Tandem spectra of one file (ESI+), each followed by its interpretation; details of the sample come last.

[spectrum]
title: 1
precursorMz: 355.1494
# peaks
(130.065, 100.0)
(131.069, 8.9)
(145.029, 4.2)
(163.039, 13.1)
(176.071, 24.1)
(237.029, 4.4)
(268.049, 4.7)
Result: Tentatively 1-DL-(Indole-3-acetyl)-myo-inositol, O=C(Cc1c[nH]c2ccccc12)OC1C(O)C(O)C(O)C(O)C1O or a related isomer (C16H19NO7, [M+NH4]+). Likely class: Indoles and derivatives. tR 2.3 min.
Possible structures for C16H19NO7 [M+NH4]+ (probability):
- 1-DL-(Indole-3-acetyl)-myo-inositol, O=C(Cc1c[nH]c2ccccc12)OC1C(O)C(O)C(O)C(O)C1O: 0.29
- Iaa-glucose, O=C(Cc1c[nH]c2ccccc12)OC1OC(CO)C(O)C(O)C1O: 0.03
- something else: 0.68
Assigned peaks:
- 176.071 C10H10NO2+
- 163.039 C9H7O3+
- 145.029 C9H5O2+
- 130.065 C9H8N+

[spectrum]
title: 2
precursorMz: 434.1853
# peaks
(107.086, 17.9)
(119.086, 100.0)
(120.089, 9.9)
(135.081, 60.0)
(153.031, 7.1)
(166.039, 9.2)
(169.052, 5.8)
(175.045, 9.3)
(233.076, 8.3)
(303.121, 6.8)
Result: Fragments with one fitting formula: 135.081 C9H11O+, 119.086 C9H11+, 107.086 C8H11+. Formula: undetermined. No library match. tR 6.3 min.

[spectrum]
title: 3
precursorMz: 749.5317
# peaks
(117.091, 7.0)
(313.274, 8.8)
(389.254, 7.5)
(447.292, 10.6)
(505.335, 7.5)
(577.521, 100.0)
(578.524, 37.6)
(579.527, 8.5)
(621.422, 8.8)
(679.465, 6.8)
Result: Ion C40H78O10P+, likely [M+H]+ of C40H77O10P; structure open. Likely class: Glycerophospholipids. tR 9.9 min.
Assigned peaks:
- 577.521 C37H69O4+
- 389.254 C20H37O7+
- 313.274 C19H37O3+
- 117.091 C6H13O2+

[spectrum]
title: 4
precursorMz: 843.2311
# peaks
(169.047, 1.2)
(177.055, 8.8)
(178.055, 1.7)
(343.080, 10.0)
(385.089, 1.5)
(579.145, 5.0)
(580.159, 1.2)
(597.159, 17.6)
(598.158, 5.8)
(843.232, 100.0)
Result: Tentatively COc1cc(C=CC(=O)OCC2OC(COC(C)=O)(OC3OC(COC(C)=O)C(O)C(O)C3OC(C)=O)C(OC(=O)C=Cc3ccc(O)c(OC)c3)C2O)ccc1O or a related isomer (C38H44O20, [M+Na]+). Likely class: Carboxylic acids and derivatives. tR 5.3 min.
Possible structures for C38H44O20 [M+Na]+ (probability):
- COc1cc(C=CC(=O)OCC2OC(COC(C)=O)(OC3OC(COC(C)=O)C(O)C(O)C3OC(C)=O)C(OC(=O)C=Cc3ccc(O)c(OC)c3)C2O)ccc1O: 0.08
- COc1cc(C=CC(=O)OCC2OC(CO)(OC3OC(COC(C)=O)C(O)C(O)C3OC(C)=O)C(OC(=O)C=Cc3ccc(O)c(OC)c3)C2OC(C)=O)ccc1O (in silico): 0.06
- COc1cc(C=CC(=O)OCC2OC(CO)(OC3OC(COC(C)=O)C(O)C(OC(C)=O)C3O)C(OC(=O)C=Cc3ccc(O)c(OC)c3)C2OC(C)=O)ccc1O (in silico): 0.03
- something else: 0.83
Assigned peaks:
- 843.232 C38H44NaO20+ (precursor)
- 385.089 C18H18NaO8+
- 343.080 C16H16NaO7+
- 177.055 C10H9O3+
- 169.047 C6H10NaO4+

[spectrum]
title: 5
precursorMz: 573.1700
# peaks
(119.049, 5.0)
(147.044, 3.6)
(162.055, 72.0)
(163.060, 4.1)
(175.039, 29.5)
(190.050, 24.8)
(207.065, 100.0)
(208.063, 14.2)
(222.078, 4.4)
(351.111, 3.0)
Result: Tentative formulas, best first: C31H29N2O7S+, score 0.10. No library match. tR 4.2 min.

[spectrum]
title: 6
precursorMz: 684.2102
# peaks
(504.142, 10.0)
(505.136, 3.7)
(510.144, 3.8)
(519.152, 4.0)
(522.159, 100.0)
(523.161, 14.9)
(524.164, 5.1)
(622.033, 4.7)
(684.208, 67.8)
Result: Tentative formulas, best first: C25H38N3O19+, score 0.12. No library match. tR 3.5 min.

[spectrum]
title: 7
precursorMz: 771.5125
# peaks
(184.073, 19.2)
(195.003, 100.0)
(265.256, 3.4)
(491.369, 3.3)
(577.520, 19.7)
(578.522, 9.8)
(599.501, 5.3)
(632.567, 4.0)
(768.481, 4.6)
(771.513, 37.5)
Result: Ion C40H77NaO10P+, likely [M+Na]+ of C40H77O10P; structure open. Likely class: Glycerophospholipids. tR 9.2 min.
Assigned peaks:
- 771.513 C40H77NaO10P+ (precursor)
- 577.520 C37H69O4+
- 195.003 C3H9NaO6P+
- 184.073 C9H12O4+•

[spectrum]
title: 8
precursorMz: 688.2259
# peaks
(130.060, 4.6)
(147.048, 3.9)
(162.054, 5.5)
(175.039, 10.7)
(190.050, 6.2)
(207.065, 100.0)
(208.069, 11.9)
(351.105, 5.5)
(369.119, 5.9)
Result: Tentative composition C34H39KN3O10+. Another ion of the same compound would help confirm this. tR 4.1 min.
Assigned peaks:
- 369.119 C17H21O9+
- 207.065 C11H11O4+
- 190.050 C10H8NO3+
- 175.039 C10H7O3+
- 162.054 C9H8NO2+
- 130.060 C4H8N3O2+

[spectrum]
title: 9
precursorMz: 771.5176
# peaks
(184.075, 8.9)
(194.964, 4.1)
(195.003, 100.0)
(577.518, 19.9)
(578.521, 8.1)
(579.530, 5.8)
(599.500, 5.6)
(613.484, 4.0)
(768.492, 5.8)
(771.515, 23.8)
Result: Ion C40H77NaO10P+, likely [M+Na]+ of C40H77O10P; structure open. Likely class: Glycerophospholipids. tR 8.7 min.
Assigned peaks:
- 771.515 C40H77NaO10P+ (precursor)
- 613.484 C39H65O5+
- 599.500 C37H68NaO4+
- 195.003 C3H9NaO6P+

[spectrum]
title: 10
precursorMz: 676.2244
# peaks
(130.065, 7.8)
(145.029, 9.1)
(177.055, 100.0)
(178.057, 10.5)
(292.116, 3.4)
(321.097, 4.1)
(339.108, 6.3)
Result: Tentative composition C32H38NO15+. tR 4.5 min.
Assigned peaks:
- 339.108 C16H19O8+
- 321.097 C16H17O7+
- 177.055 C10H9O3+
- 145.029 C9H5O2+

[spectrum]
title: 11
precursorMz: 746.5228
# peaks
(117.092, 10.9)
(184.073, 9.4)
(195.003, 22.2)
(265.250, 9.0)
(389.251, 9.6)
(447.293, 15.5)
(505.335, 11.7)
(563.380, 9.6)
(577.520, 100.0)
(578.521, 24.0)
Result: Fragments with one fitting formula: 117.092 C6H13O2+. Formula: undetermined. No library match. tR 9.9 min.

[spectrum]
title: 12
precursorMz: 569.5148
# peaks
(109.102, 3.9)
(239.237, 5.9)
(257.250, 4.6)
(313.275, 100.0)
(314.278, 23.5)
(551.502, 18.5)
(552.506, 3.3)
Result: Ion C35H69O5+, likely [M+H]+ of C35H68O5; structure open. Likely class: Glycerolipids. tR 11.0 min.
Assigned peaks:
- 551.502 C35H67O4+ loss of H2O
- 313.275 C19H37O3+
- 239.237 C16H31O+

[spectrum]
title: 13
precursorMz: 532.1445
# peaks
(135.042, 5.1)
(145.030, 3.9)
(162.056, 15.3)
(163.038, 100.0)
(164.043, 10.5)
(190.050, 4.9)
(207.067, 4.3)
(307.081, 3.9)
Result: Tentative composition C25H26NO12+. tR 3.9 min.
Assigned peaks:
- 190.050 C10H8NO3+
- 163.038 C9H7O3+
- 162.056 C9H8NO2+

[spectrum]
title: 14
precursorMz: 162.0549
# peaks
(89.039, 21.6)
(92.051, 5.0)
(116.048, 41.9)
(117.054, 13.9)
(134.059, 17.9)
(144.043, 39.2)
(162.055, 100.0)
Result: Ion formula C9H8NO2+; adduct and structure open. May be an in-source fragment. tR 3.5 min.

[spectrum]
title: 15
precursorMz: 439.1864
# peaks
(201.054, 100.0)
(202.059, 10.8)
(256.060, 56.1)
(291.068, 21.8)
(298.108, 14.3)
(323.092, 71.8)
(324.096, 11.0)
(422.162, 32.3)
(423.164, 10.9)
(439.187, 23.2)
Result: Ion C24H27N2O6+, likely [M+H]+ of C24H26N2O6; structure open. tR 3.8 min.
Assigned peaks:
- 439.187 C24H27N2O6+ (precursor)
- 323.092 C19H15O5+
- 298.108 C17H16NO4+
- 256.060 C14H10NO4+
- 201.054 C12H9O3+

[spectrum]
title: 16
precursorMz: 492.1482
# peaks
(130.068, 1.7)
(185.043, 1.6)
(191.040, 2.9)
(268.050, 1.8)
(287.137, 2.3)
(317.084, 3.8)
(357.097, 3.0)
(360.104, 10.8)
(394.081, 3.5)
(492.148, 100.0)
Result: Ion C21H27NNaO11+, likely [M+Na]+ of C21H27NO11; structure open. This scan alone may not settle the call. tR 3.2 min.
Assigned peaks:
- 492.148 C21H27NNaO11+ (precursor)
- 357.097 C19H17O7+
- 317.084 C11H18NaO9+
- 287.137 C13H21NO6+•
- 185.043 C6H10NaO5+

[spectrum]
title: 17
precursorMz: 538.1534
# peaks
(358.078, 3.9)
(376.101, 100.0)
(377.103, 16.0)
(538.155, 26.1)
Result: Tentative composition C22H29NNaO13+. Another ion of the same compound would help confirm this. tR 2.8 min.
Assigned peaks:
- 538.155 C22H29NNaO13+ (precursor)
- 376.101 C16H19NNaO8+

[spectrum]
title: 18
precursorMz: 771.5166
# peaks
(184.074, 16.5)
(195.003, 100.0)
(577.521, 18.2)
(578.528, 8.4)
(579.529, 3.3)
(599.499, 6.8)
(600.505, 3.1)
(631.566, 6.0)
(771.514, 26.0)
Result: Tentative composition C40H77NaO10P+. tR 9.8 min.
Assigned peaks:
- 771.514 C40H77NaO10P+ (precursor)
- 631.566 C39H76NaO4+
- 599.499 C37H68NaO4+
- 577.521 C37H69O4+
- 195.003 C3H9NaO6P+

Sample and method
Source given for the study: food metagenome
Acquired on: maXis
This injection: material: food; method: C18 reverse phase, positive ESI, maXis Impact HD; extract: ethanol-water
Data set: GFOP - Food - Plate1-26;28
